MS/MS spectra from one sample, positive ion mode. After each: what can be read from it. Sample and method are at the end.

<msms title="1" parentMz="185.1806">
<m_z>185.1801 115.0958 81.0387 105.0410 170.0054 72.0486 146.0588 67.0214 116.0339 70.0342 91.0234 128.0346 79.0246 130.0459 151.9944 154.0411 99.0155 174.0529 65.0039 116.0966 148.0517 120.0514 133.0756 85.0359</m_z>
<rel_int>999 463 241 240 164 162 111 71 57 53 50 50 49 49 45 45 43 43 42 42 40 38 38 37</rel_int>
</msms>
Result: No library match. No confident formula. It comes off at 3.3 min.

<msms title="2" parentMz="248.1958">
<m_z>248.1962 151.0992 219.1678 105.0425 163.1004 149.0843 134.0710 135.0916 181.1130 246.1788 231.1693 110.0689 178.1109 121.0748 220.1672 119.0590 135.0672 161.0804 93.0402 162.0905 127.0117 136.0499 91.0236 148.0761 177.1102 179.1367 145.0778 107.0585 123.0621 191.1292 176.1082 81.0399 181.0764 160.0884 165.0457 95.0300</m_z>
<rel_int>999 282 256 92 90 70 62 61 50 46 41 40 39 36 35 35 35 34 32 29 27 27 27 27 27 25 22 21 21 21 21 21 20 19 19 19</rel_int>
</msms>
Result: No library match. No confident formula. Mass differences fit NH3 to 231.1693. It comes off at 3.5 min.

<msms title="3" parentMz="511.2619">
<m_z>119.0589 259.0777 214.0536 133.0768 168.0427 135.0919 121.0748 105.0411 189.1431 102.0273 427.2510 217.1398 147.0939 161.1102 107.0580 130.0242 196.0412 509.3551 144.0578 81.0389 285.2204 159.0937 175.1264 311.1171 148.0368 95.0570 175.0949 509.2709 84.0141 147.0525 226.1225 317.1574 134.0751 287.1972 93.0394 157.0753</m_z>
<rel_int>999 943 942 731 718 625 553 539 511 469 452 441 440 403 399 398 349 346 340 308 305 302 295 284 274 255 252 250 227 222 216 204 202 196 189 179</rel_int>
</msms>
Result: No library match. No confident formula. By mass alone: 157.0753 C10H9N2+, 135.0919 C8H11N2+. It comes off at 3.6 min.

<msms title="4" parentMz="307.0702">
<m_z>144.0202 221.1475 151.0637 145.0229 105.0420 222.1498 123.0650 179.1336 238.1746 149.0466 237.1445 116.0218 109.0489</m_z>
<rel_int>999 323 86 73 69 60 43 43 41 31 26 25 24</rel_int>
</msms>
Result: Best ion formula, uncertain: C12H12ClN6O2+. Confidence 0.58. It comes off at 3.6 min.
Structure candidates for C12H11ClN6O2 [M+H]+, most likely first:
0.38 CC(=NNc1nc(N)cc(Cl)n1)c1cccc([N+](=O)[O-])c1
0.62 something else

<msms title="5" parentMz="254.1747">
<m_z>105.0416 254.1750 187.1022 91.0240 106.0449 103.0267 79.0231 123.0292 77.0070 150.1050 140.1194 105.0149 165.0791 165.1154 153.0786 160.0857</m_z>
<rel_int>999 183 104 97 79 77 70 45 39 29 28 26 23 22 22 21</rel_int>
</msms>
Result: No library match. Candidate ion formulas, none certain: C14H24NO3+ (score 0.23, explains 41%). It comes off at 3.7 min.

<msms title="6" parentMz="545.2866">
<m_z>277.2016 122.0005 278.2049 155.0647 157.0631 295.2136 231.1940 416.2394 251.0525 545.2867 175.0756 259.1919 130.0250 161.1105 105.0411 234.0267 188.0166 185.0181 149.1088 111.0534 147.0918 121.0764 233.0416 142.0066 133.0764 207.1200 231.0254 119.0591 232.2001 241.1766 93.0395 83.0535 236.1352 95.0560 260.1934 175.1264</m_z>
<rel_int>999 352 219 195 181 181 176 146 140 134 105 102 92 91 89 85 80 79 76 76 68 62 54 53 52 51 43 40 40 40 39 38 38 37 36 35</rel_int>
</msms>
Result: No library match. No confident formula. By mass alone: 147.0918 C9H11N2+, 133.0764 C8H9N2+, 121.0764 C7H9N2+. It comes off at 4.0 min.

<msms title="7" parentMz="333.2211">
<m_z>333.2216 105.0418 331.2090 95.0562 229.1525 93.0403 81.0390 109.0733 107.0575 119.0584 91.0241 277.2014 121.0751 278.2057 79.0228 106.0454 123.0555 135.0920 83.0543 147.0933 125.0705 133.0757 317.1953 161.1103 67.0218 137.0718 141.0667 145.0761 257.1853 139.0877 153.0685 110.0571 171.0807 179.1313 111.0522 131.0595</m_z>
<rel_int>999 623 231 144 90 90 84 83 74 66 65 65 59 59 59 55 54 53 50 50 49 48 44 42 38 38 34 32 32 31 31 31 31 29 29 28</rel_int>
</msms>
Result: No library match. No confident formula. By mass alone: 133.0757 C8H9N2+, 123.0555 C6H7N2O+. It comes off at 4.1 min.

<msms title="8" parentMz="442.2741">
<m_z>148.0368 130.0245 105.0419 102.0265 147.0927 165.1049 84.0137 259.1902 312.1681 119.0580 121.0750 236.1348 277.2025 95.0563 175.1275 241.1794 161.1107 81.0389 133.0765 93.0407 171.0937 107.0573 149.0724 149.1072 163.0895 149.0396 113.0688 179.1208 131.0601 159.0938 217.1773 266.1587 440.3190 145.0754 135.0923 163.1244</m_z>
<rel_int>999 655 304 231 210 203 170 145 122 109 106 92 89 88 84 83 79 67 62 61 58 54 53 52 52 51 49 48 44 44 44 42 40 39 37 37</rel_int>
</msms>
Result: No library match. No confident formula. By mass alone: 149.1072 C9H13N2+, 133.0765 C8H9N2+. It comes off at 4.4 min.

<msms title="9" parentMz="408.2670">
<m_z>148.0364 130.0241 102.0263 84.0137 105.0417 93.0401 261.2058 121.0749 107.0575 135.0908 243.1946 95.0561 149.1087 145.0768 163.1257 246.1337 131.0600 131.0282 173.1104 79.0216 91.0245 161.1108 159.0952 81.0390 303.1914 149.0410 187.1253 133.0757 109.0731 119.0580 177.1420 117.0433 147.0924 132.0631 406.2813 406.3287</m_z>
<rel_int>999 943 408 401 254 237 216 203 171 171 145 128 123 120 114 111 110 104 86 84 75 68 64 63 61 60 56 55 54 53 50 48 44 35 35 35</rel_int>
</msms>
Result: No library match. No confident formula. By mass alone: 133.0757 C8H9N2+, 131.0600 C8H7N2+. It comes off at 4.5 min.

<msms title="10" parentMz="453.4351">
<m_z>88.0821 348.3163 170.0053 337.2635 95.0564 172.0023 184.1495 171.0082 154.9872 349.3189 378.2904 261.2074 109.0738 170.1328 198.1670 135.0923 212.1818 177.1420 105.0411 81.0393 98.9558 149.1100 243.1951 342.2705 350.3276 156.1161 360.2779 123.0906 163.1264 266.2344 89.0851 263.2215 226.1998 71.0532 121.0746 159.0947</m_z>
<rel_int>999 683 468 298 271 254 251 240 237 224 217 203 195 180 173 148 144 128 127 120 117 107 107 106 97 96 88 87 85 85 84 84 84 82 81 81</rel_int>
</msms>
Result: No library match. No confident formula. It comes off at 5.5 min.

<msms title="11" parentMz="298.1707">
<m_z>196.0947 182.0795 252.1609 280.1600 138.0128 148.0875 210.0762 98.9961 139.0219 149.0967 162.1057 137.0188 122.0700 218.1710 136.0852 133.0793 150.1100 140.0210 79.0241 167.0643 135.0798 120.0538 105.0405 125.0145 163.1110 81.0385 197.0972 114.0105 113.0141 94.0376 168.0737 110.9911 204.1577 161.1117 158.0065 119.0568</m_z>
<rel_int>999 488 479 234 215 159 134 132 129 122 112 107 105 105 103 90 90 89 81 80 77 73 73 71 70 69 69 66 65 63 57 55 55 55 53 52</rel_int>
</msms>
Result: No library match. No confident formula. Mass differences fit H2O to 280.1600. It comes off at 5.7 min.

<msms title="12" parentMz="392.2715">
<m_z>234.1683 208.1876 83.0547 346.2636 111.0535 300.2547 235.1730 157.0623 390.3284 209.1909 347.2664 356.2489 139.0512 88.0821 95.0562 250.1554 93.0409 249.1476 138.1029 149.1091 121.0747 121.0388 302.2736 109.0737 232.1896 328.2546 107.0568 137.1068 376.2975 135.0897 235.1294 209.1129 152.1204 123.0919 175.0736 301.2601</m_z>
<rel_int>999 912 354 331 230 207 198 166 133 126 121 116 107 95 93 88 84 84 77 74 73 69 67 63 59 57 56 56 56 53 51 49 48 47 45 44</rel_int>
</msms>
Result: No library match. No confident formula. Mass differences fit 2 H2O to 356.2489. By mass alone: 137.1068 C8H13N2+. It comes off at 5.7 min.

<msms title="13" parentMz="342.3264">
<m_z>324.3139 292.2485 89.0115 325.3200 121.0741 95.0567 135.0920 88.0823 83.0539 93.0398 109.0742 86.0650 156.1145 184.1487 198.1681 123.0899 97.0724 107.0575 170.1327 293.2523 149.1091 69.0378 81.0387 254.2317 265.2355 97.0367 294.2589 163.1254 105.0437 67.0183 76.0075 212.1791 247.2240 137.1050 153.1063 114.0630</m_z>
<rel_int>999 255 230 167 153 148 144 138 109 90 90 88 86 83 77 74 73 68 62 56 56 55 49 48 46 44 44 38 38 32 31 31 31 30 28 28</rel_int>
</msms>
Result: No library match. No confident formula. Mass differences fit H2O to 324.3139. By mass alone: 135.0920 C8H11N2+. It comes off at 5.8 min.

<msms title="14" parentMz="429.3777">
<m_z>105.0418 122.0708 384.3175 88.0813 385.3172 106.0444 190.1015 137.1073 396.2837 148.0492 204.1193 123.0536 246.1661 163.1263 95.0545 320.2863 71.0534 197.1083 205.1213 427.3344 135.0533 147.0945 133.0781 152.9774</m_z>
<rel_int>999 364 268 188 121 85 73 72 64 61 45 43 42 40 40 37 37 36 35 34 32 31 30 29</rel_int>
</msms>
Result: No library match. No confident formula. Mass differences fit C2H7N to 384.3175. By mass alone: 137.1073 C8H13N2+, 122.0708 C6H8N3+. It comes off at 6.4 min.

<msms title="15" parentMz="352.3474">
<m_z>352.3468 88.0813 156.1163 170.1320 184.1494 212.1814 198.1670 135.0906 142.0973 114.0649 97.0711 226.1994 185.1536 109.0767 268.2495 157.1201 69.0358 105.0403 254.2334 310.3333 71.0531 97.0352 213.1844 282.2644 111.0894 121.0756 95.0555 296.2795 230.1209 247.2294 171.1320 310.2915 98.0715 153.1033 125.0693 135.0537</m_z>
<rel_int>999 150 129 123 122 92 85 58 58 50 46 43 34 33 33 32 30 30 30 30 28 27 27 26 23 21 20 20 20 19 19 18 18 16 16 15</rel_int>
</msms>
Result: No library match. No confident formula. By mass alone: 142.0973 C6H12N3O+, 121.0756 C7H9N2+, 109.0767 C6H9N2+. It comes off at 6.7 min.

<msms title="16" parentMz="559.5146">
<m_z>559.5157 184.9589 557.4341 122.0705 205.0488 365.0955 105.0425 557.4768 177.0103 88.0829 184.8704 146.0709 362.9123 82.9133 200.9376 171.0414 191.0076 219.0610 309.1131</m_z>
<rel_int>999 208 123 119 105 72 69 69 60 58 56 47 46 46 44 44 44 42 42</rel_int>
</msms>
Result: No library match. No confident formula. By mass alone: 146.0709 C8H8N3+, 122.0705 C6H8N3+. It comes off at 7.7 min.

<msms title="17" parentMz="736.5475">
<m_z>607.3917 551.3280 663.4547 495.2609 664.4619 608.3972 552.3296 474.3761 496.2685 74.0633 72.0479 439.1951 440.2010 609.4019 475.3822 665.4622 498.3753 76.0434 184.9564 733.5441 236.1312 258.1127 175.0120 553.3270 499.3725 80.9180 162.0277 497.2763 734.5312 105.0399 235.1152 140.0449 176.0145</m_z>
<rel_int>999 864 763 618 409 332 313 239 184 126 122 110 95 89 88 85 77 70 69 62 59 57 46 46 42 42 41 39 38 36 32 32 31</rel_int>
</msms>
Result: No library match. Candidate ion formulas, none certain: C53H70NO+ (score 0.09, explains 52%). It comes off at 8.5 min.

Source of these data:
Sample origin: Xerocomus spadiceus
Acquired on: impact HD
Material: mushroom fruiting body tissue
Setting: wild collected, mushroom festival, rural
Extract: methanol
Study: Mount Pisgah Mushrooms 2019 Samples
